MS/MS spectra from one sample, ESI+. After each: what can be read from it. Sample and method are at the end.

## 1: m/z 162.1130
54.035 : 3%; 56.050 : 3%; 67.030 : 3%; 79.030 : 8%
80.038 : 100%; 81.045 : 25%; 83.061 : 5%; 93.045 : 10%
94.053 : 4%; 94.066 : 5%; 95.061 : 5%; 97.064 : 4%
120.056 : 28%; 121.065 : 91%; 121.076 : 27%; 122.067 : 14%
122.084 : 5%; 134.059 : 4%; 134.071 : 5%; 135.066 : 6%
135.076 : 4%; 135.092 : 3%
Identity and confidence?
Composition C7H16NO3+; not identified further. A better scan would help confirm this. Some main peaks are unassigned, so the spectrum may be mixed. Retention time: 11.9 min.

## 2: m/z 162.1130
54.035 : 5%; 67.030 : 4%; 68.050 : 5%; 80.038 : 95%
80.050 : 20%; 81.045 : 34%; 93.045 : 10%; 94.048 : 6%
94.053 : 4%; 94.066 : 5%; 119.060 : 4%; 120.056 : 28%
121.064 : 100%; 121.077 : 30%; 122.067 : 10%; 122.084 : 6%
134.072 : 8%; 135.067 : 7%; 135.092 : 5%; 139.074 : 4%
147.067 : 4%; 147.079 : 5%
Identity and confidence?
Composition C7H16NO3+; not identified further. A better scan would help confirm this. Some main peaks are unassigned, so the spectrum may be mixed. Retention time: 11.9 min.

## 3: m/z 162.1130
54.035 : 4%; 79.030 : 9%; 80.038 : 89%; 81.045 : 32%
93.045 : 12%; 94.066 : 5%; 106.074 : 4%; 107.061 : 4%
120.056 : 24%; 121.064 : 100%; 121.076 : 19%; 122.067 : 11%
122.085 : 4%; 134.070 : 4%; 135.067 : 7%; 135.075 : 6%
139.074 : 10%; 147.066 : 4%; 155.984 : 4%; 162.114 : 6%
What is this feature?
Composition C7H16NO3+; not identified further. A better scan would help confirm this. Some main peaks are unassigned, so the spectrum may be mixed. Retention time: 11.9 min.

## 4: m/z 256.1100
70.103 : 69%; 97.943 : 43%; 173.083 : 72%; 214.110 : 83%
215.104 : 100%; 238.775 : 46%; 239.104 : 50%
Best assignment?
Reads as inorganic or metal-containing ion. A better scan would help confirm this. Retention time: 11.9 min.

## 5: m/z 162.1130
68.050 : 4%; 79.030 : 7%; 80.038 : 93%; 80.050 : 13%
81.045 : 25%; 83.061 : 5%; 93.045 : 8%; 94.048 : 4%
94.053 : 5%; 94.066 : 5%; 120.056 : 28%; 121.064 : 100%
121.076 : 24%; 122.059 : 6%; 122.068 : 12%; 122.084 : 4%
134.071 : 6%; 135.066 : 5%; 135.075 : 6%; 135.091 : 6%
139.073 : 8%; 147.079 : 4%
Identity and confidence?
Composition C7H16NO3+; not identified further. A better scan would help confirm this. Some main peaks are unassigned, so the spectrum may be mixed. Retention time: 12.0 min.

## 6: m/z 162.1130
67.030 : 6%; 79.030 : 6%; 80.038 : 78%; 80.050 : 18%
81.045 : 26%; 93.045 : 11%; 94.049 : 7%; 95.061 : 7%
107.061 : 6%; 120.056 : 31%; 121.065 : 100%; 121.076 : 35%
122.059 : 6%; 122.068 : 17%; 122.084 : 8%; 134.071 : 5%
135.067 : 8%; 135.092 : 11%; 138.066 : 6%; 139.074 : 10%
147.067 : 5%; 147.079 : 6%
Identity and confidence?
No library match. No formula scored well. Retention time: 12.0 min.

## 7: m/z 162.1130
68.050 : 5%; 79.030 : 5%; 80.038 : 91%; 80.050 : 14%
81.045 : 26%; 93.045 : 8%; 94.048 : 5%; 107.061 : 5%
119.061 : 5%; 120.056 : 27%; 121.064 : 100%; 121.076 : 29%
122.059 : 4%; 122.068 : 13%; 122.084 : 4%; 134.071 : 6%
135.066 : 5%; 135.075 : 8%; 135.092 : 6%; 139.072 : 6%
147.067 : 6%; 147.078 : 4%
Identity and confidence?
Composition C7H16NO3+; not identified further. A better scan would help confirm this. Some main peaks are unassigned, so the spectrum may be mixed. Retention time: 12.0 min.

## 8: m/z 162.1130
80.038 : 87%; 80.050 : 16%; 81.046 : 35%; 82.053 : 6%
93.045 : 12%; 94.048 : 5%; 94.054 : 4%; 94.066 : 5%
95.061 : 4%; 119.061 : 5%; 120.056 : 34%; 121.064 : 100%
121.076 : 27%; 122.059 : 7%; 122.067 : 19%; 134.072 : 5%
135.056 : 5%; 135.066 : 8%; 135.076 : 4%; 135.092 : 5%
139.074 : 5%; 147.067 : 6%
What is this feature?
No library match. No formula scored well. Retention time: 12.0 min.

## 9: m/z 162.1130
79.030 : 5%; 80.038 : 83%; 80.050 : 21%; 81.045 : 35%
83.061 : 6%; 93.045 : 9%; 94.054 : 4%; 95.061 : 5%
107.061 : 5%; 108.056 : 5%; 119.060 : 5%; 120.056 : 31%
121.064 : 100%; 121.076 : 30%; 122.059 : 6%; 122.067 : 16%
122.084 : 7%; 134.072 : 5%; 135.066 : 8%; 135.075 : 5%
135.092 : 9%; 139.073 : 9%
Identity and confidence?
Composition C7H16NO3+; not identified further. A better scan would help confirm this. Some main peaks are unassigned, so the spectrum may be mixed. Retention time: 12.0 min.

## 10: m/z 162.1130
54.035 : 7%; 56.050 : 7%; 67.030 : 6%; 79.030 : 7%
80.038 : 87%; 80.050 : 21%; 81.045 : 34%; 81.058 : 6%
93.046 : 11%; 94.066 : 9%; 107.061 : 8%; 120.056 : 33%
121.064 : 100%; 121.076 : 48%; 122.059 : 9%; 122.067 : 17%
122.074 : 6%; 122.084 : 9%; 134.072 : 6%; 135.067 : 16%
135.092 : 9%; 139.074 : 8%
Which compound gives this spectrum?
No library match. No formula scored well. Low-mass fragments fit 56.050 C3H6N+. Retention time: 12.0 min.

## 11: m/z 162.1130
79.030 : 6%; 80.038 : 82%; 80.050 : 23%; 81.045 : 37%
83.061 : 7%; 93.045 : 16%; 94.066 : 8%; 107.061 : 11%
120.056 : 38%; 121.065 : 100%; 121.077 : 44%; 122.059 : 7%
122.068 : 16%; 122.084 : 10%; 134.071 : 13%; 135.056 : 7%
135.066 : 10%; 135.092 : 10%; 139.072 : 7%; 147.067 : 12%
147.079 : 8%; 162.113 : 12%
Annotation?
Composition C7H16NO3+; not identified further. A better scan would help confirm this. Some main peaks are unassigned, so the spectrum may be mixed. Retention time: 12.0 min.

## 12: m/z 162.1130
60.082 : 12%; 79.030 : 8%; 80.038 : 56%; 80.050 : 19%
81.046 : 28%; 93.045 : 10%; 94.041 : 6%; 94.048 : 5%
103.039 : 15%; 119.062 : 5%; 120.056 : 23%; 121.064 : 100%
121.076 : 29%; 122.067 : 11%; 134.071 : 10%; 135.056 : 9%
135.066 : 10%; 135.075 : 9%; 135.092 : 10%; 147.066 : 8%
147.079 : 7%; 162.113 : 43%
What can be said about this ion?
Composition C7H16NO3+; not identified further. A better scan would help confirm this. Some main peaks are unassigned, so the spectrum may be mixed. Retention time: 12.0 min.

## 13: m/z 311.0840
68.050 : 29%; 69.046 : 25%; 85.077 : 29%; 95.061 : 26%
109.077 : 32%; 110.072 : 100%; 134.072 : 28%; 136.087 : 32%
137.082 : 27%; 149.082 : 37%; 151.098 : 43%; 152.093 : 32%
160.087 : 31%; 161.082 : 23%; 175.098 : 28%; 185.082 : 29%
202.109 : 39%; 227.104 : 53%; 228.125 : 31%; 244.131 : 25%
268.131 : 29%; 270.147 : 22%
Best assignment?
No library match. No formula scored well. Low-mass fragments fit 109.077 C6H9N2+, 95.061 C5H7N2+, 85.077 C4H9N2+, 69.046 C3H5N2+, 68.050 C4H6N+. Retention time: 12.0 min.

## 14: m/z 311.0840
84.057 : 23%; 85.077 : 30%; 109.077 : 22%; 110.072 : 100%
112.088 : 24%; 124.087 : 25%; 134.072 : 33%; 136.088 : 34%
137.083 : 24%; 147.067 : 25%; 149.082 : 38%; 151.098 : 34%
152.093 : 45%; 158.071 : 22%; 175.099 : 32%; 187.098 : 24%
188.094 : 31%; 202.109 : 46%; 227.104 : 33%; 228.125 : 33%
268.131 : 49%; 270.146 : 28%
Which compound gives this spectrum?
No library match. No formula scored well. Low-mass fragments fit 109.077 C6H9N2+, 85.077 C4H9N2+. Retention time: 12.0 min.

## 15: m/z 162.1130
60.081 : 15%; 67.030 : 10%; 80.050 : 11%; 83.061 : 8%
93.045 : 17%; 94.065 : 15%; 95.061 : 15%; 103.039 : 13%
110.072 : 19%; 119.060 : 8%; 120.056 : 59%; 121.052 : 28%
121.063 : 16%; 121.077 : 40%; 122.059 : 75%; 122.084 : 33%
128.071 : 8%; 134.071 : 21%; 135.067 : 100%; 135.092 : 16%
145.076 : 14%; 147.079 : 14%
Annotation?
Composition C7H16NO3+; not identified further. A better scan would help confirm this. Retention time: 12.0 min.

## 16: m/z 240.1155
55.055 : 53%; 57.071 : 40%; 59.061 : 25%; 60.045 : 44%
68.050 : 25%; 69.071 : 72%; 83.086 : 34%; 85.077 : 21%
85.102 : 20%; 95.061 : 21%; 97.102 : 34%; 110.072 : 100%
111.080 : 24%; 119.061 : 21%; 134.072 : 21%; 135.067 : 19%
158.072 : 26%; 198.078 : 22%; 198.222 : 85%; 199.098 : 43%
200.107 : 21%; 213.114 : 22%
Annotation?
Ion C13H19ClNO+, likely [M+H]+ of C13H18ClNO; structure open. A better scan would help confirm this. Retention time: 12.0 min.
Peaks: m/z 135.067 C8H9NO+• | m/z 134.072 C9H10O+• | m/z 111.080 C7H11O+ | m/z 97.102 C7H13+ | m/z 85.102 C6H13+ | m/z 83.086 C6H11+ | m/z 69.071 C5H9+ | m/z 68.050 C4H6N+ | m/z 60.045 C2H6NO+ | m/z 57.071 C4H9+ | m/z 55.055 C4H7+

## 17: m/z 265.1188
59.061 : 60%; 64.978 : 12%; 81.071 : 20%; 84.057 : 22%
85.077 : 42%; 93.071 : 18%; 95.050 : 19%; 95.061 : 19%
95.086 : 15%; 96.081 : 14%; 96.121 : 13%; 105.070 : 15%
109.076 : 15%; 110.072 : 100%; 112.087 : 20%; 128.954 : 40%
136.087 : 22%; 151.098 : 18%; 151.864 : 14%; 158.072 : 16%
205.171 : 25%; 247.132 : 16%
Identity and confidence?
Best ion formula, uncertain: C13H17N2O4+. A better scan would help confirm this. Retention time: 12.0 min.
Peaks: m/z 158.072 C11H10O+• | m/z 151.098 C9H13NO+• | m/z 136.087 C9H12O+• | m/z 109.076 C6H9N2+ | m/z 105.070 C8H9+ | m/z 96.081 C6H10N+ | m/z 95.086 C7H11+ | m/z 95.061 C5H7N2+ | m/z 95.050 C6H7O+ | m/z 93.071 C7H9+ | m/z 85.077 C4H9N2+ | m/z 81.071 C6H9+ | m/z 59.061 C2H7N2+

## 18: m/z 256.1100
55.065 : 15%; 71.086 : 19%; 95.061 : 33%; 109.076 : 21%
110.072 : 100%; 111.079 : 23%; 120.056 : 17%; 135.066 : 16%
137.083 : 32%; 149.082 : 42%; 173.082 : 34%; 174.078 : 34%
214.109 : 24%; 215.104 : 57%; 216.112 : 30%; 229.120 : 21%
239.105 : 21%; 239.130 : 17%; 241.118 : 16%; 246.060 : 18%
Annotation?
Probably not a sample metabolite as such: magnesium adduct ion, MgC18H16+. Retention time: 12.1 min.

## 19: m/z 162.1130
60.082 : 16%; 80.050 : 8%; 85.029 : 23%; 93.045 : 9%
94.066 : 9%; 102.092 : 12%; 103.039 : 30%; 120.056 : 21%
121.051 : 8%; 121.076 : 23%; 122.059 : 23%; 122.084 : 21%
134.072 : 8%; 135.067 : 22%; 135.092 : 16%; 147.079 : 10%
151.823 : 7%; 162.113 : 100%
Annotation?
Composition C7H16NO3+; not identified further. Retention time: 12.1 min.

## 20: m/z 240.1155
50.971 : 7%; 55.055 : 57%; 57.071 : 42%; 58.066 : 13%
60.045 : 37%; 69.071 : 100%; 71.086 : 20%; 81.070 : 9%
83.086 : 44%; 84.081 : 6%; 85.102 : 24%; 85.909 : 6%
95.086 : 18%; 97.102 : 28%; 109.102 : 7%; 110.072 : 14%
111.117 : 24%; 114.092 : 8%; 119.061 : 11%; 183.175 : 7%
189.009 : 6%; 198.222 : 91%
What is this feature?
Ion C13H19ClNO+, likely [M+H]+ of C13H18ClNO; structure open. A better scan would help confirm this. Retention time: 12.1 min.
Peaks: m/z 114.092 C6H12NO+ | m/z 111.117 C8H15+ | m/z 109.102 C8H13+ | m/z 97.102 C7H13+ | m/z 95.086 C7H11+ | m/z 85.102 C6H13+ | m/z 84.081 C5H10N+ | m/z 83.086 C6H11+ | m/z 81.070 C6H9+ | m/z 71.086 C5H11+ | m/z 69.071 C5H9+ | m/z 60.045 C2H6NO+ | m/z 58.066 C3H8N+ | m/z 57.071 C4H9+ | m/z 55.055 C4H7+

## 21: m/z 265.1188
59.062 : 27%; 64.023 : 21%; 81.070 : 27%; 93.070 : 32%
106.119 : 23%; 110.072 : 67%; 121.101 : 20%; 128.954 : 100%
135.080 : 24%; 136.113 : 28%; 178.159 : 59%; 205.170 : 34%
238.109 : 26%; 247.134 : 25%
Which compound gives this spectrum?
Best ion formula, uncertain: C13H17N2O4+. A better scan would help confirm this. Retention time: 12.1 min.

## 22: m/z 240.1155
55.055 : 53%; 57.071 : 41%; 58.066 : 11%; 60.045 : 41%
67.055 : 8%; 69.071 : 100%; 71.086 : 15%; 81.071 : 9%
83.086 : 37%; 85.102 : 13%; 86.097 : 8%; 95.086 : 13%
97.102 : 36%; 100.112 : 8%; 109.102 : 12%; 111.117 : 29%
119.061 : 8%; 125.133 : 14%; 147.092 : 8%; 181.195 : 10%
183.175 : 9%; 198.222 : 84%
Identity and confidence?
Ion C13H19ClNO+, likely [M+H]+ of C13H18ClNO; structure open. A better scan would help confirm this. Retention time: 12.1 min.
Peaks: m/z 125.133 C9H17+ | m/z 111.117 C8H15+ | m/z 109.102 C8H13+ | m/z 100.112 C6H14N+ | m/z 97.102 C7H13+ | m/z 95.086 C7H11+ | m/z 86.097 C5H12N+ | m/z 85.102 C6H13+ | m/z 83.086 C6H11+ | m/z 81.071 C6H9+ | m/z 71.086 C5H11+ | m/z 69.071 C5H9+ | m/z 67.055 C5H7+ | m/z 60.045 C2H6NO+ | m/z 58.066 C3H8N+ | m/z 57.071 C4H9+ | m/z 55.055 C4H7+

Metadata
Source given for the study: chemicals
MS platform: Q Exactive Plus
This injection: dose: 0.1 uM; setting: Bench surface; material: phenylacetyl L-glutamine; time: 10080 min
Title: Swabbing Project Massive Documents data
